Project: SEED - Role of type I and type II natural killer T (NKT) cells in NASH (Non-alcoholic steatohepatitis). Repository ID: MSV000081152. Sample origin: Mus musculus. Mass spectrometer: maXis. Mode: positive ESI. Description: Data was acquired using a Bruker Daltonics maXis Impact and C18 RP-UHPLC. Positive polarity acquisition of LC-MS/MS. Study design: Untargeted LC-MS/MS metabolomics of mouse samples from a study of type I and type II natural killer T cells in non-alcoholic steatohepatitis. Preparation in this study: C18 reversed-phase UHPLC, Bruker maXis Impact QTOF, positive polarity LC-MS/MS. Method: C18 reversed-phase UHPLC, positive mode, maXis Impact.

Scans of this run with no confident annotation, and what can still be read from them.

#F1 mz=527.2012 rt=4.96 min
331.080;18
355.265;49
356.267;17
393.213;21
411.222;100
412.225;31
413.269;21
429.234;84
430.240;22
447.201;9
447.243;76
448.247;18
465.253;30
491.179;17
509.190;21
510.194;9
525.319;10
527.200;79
Mass differences fit H2O to 509.190, 2 H2O to 491.179, SO3 to 447.243.

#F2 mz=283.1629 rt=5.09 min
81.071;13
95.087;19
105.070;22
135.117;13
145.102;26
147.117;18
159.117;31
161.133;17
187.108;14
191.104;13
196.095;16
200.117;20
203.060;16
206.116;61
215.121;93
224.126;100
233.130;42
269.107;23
Small ions: 95.087 C7H11+, 81.071 C6H9+.

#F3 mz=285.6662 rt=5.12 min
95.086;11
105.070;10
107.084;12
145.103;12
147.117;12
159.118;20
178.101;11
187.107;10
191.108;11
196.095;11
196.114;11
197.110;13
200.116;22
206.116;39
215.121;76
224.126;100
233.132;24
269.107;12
Unknown.

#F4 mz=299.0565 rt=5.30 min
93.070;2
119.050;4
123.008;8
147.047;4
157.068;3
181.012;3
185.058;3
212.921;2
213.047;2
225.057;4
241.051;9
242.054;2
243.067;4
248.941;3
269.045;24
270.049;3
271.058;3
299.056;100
[M+H]+ of C16H10O6; best candidate, uncertain: Irilone, O=c1c(-c2ccc(O)cc2)coc2cc3c(c(O)c12)OCO3. Confidence 0.65.
Peaks: 119.050 = C8H7O+; 225.057 = C14H9O3+; 241.051 = C14H9O4+; 243.067 = C14H11O4+; 269.045 = C15H9O5+; 299.056 = C16H11O6+ precursor
Possible structures for C16H10O6 [M+H]+ (probability): Irilone, O=c1c(-c2ccc(O)cc2)coc2cc3c(c(O)c12)OCO3 (0.65); 8,9-dihydroxy-7-phenyl-[1,3]dioxolo[4,5-g]chromen-6-one, O=c1oc2cc3c(c(O)c2c(O)c1-c1ccccc1)OCO3 (0.03); none of these (0.32)

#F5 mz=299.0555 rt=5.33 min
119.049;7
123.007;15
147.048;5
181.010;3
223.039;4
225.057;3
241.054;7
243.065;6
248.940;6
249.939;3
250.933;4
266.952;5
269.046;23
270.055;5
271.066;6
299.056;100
[M+H]+ of C16H10O6; best candidate, uncertain: Irilone, O=c1c(-c2ccc(O)cc2)coc2cc3c(c(O)c12)OCO3. Confidence 0.63.
Peaks: 119.049 = C8H7O+; 225.057 = C14H9O3+; 243.065 = C14H11O4+; 269.046 = C15H9O5+; 299.056 = C16H11O6+ precursor
Possible structures for C16H10O6 [M+H]+ (probability): Irilone, O=c1c(-c2ccc(O)cc2)coc2cc3c(c(O)c12)OCO3 (0.63); 8,9-dihydroxy-7-phenyl-[1,3]dioxolo[4,5-g]chromen-6-one, O=c1oc2cc3c(c(O)c2c(O)c1-c1ccccc1)OCO3 (0.03); none of these (0.34)

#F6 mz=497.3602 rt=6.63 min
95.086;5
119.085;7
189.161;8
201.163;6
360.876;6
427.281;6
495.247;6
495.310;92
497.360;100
Ion formula probably C32H49O4+. This scan alone may not settle the call.

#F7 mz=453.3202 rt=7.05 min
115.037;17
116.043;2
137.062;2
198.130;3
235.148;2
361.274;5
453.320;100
Likely formula C24H46O6 ([M+Na]+, ion C24H46NaO6+). This scan alone may not settle the call. Confidence 0.91.
Peaks: 115.037 = C3H8NaO3+; 453.320 = C24H46NaO6+ precursor

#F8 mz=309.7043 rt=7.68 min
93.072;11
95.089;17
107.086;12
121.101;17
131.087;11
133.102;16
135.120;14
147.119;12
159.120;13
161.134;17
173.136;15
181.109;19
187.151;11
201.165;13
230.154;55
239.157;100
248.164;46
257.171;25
Small ions: 107.086 C8H11+.

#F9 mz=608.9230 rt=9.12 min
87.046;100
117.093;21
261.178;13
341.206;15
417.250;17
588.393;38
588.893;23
Small ions: 117.093 C6H13O2+, 87.046 C4H7O2+.

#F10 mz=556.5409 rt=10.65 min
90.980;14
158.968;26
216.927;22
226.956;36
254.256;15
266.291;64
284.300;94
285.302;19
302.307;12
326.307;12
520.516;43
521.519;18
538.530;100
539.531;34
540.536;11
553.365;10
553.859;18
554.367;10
Mass differences fit H2O to 538.530.

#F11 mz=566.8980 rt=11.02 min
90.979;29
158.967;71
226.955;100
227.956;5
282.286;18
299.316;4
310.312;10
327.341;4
Likely inorganic or metal-containing ion. Confidence 0.80.

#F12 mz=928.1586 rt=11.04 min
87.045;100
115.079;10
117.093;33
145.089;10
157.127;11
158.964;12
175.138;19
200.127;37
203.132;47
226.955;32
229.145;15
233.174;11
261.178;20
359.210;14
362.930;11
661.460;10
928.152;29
Small ions: 117.093 C6H13O2+, 87.045 C4H7O2+.

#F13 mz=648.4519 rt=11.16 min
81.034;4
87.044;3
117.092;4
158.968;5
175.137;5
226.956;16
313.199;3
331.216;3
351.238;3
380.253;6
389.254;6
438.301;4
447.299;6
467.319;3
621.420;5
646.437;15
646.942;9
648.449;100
Small ions: 117.092 C6H13O2+, 87.044 C4H7O2+.

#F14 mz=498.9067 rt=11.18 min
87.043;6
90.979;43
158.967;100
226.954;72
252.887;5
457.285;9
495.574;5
Likely salt cluster ion: C7H3O10F6Na6+. Confidence 0.96.

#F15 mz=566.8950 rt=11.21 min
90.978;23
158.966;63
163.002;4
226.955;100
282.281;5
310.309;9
Likely inorganic or metal-containing ion. Confidence 0.80.

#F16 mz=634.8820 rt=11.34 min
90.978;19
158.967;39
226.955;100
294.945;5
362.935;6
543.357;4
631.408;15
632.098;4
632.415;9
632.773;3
Likely inorganic or metal-containing ion. Confidence 0.80.

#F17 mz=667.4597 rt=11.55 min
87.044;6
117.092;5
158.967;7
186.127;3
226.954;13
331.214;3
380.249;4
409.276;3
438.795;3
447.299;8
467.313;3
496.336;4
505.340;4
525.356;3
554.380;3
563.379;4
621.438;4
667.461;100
Small ions: 117.092 C6H13O2+, 87.044 C4H7O2+.

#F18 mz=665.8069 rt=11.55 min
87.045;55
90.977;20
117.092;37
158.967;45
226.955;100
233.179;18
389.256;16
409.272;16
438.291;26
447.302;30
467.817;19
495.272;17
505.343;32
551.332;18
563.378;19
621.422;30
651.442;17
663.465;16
Likely inorganic or metal-containing ion. This scan alone may not settle the call. Confidence 0.73.

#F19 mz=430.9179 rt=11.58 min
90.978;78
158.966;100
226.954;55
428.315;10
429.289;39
Likely salt cluster ion: C6H6O12Na7+. Confidence 0.84.

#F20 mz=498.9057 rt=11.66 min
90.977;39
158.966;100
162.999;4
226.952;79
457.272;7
Likely salt cluster ion: C7H3O10F6Na6+. Confidence 0.96.

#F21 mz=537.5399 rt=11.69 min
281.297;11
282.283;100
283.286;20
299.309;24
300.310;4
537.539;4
Composition C34H69N2O2+; not identified further. Much of the strong signal is not assigned to this ion.

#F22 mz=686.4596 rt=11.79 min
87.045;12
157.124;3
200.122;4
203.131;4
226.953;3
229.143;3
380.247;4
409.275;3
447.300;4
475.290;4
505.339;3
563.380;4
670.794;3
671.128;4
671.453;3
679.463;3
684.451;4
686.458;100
Small ions: 157.124 C9H17O2+, 87.045 C4H7O2+.

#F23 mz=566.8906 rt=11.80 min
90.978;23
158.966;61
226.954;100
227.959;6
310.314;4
Likely inorganic or metal-containing ion. Confidence 0.80.

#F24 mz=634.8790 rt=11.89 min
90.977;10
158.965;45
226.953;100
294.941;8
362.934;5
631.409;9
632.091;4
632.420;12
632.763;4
Likely inorganic or metal-containing ion. Confidence 0.80.

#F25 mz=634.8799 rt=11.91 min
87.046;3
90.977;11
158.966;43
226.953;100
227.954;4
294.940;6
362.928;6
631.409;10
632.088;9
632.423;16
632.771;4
Likely inorganic or metal-containing ion. Confidence 0.80.
